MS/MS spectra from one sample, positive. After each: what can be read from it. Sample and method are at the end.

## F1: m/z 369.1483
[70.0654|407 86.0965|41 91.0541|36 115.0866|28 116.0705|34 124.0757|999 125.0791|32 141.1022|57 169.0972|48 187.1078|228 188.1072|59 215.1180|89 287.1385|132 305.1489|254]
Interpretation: Small ions: 70.0654 C4H8N+. Ranked ion formulas (unconfirmed): C17H25N2O5S+ (score 0.13, explains 97%). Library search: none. RT = 1.9 min

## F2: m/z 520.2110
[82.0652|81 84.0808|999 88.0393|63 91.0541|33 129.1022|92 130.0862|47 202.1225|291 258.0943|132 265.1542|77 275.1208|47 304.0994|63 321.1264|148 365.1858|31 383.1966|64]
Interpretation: Small ions: 88.0393 C3H6NO2+, 84.0808 C5H10N+, 82.0652 C5H8N+. Ranked ion formulas (unconfirmed): C25H34N3O7S+ (score 0.19, explains 97%). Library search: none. RT = 1.9 min

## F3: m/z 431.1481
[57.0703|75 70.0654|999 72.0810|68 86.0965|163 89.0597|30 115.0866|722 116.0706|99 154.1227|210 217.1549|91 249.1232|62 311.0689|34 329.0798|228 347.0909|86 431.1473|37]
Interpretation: Small ions: 116.0706 C5H10NO2+, 115.0866 C5H11N2O+, 86.0965 C5H12N+, 72.0810 C4H10N+, 70.0654 C4H8N+, 57.0703 C4H9+. Ranked ion formulas (unconfirmed): C18H27N2O8S+ (score 0.24, explains 100%). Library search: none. RT = 1.9 min

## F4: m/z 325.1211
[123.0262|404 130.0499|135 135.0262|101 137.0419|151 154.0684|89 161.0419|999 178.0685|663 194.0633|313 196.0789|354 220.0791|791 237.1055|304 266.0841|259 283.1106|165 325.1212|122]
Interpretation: Neutral losses: C2H2O to 283.1106, C5H7NO3 to 196.0789. Fragment formulas: 220.0791 C12H14NOS+, 161.0419 C10H9S+. C15H21N2O4S+; most likely C15H20N2O4S as [M+H]+. No structure assigned. RT = 2.1 min

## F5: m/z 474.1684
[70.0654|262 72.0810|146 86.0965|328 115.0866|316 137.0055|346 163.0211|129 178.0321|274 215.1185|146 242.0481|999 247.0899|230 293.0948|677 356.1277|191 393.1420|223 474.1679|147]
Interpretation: Assigned ions: 242.0481 C10H12NO4S+, 178.0321 C9H8NOS+, 137.0055 C7H5OS+, 115.0866 C5H11N2O+, 86.0965 C5H12N+, 70.0654 C4H8N+. Best ion formula, uncertain: C23H28N3O6S+. RT = 2.1 min

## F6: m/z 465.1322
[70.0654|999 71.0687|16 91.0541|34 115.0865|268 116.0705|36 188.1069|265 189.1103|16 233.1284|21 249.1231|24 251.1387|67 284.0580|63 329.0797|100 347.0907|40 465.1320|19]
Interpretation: Small ions: 115.0865 C5H11N2O+, 70.0654 C4H8N+. Ranked ion formulas (unconfirmed): C21H25N2O8S+ (score 0.16, explains 95%). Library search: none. RT = 2.1 min

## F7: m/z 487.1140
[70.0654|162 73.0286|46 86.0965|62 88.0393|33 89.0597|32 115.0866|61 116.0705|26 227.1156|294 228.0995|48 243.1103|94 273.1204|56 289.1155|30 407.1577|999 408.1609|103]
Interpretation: Neutral losses: SO3 to 407.1577. Small ions: 115.0866 C5H11N2O+, 86.0965 C5H12N+, 70.0654 C4H8N+. Formula: undetermined. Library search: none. RT = 2.1 min

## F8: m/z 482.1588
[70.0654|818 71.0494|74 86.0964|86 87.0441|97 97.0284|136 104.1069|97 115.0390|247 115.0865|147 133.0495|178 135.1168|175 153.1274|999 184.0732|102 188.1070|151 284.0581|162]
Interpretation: Small ions: 135.1168 C10H15+, 115.0865 C5H11N2O+, 115.0390 C5H7O3+, 104.1069 C5H14NO+, 87.0441 C4H7O2+, 86.0964 C5H12N+, 71.0494 C4H7O+, 70.0654 C4H8N+. Ranked ion formulas (unconfirmed): C21H28N3O8S+ (score 0.50, explains 100%). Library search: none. RT = 2.2 min

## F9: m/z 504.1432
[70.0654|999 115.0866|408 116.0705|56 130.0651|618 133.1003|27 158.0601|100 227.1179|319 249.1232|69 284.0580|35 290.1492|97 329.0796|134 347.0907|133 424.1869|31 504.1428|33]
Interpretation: Small ions: 130.0651 C9H8N+, 116.0705 C5H10NO2+, 115.0866 C5H11N2O+, 70.0654 C4H8N+. Formula: undetermined. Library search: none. RT = 2.2 min

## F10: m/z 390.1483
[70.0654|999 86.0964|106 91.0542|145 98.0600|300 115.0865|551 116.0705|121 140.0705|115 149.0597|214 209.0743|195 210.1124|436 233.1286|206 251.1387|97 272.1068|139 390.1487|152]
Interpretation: Ranked ion formulas (unconfirmed): C19H24N3O4S+ (score 0.70, explains 96%). Top candidate: [M+H]+ of C19H23N3O4S. If C19H24N3O4S+: fragment formulas: 115.0865 C5H11N2O+, 70.0654 C4H8N+. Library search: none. RT = 2.2 min

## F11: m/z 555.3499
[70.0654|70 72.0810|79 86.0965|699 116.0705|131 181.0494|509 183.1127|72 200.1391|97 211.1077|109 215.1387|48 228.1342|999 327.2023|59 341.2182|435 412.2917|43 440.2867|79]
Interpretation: Fragments: 228.1342 C10H18N3O3+, 86.0965 C5H12N+. Best ion formula, uncertain: C26H47N6O7+. RT = 2.2 min.
Structure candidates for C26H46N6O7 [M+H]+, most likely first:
- CCC(C)C(N)C(=O)NC(C(=O)NC(CCC(N)=O)C(=O)NC(C(=O)N1CCCC1C(=O)O)C(C)C)C(C)C (in silico) (0.05)
- CCC(C)C(NC(=O)C(NC(=O)C(CC(N)=O)NC(=O)C(N)CC(C)C)C(C)C)C(=O)N1CCCC1C(=O)O (in silico) (0.04)
- CCC(C)C(N)C(=O)NC(C(=O)NC(CC(N)=O)C(=O)NC(C(=O)N1CCCC1C(=O)O)C(C)CC)C(C)C (in silico) (0.03)
- other (0.88)

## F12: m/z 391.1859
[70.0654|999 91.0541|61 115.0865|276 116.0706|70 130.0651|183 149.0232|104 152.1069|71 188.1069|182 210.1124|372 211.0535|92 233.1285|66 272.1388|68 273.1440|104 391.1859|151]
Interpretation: Neutral losses: C8H13NO5 to 188.1069. Fragment formulas: 273.1440 C12H21N2O5+, 210.1124 C11H16NO3+, 188.1069 C12H14NO+, 130.0651 C9H8N+, 115.0865 C5H11N2O+, 70.0654 C4H8N+. Best ion formula, uncertain: C20H27N2O6+. RT = 2.2 min

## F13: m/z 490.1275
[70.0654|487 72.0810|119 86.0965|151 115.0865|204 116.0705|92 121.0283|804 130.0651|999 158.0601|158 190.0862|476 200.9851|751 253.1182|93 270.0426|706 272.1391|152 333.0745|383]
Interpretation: Small ions: 130.0651 C9H8N+, 116.0705 C5H10NO2+, 115.0865 C5H11N2O+, 86.0965 C5H12N+, 72.0810 C4H10N+, 70.0654 C4H8N+. Ranked ion formulas (unconfirmed): C22H24N3O8S+ (score 0.08, explains 100%). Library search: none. RT = 2.2 min

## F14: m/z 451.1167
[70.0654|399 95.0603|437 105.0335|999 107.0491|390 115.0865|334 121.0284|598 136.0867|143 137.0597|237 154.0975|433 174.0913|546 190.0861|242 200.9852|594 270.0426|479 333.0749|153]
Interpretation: Small ions: 115.0865 C5H11N2O+, 95.0603 C5H7N2+, 70.0654 C4H8N+. Formula: undetermined. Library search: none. RT = 2.2 min

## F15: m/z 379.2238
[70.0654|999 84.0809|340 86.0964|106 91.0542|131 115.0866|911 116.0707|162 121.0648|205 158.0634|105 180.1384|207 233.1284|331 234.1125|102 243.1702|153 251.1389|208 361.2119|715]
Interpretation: Small ions: 116.0707 C5H10NO2+, 115.0866 C5H11N2O+, 91.0542 C7H7+, 86.0964 C5H12N+, 84.0809 C5H10N+, 70.0654 C4H8N+. Ranked ion formulas (unconfirmed): C20H31N2O5+ (score 0.43, explains 97%). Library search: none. RT = 2.4 min

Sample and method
Source given for the study: environmental samples
MS platform: Q Exactive
Preparation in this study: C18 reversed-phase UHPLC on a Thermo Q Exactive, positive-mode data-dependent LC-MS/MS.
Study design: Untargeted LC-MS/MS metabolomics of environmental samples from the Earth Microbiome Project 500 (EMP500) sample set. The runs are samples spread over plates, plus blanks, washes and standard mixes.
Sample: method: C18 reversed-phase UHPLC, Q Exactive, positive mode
Dataset: EMP 500 Metabolomics
Accession: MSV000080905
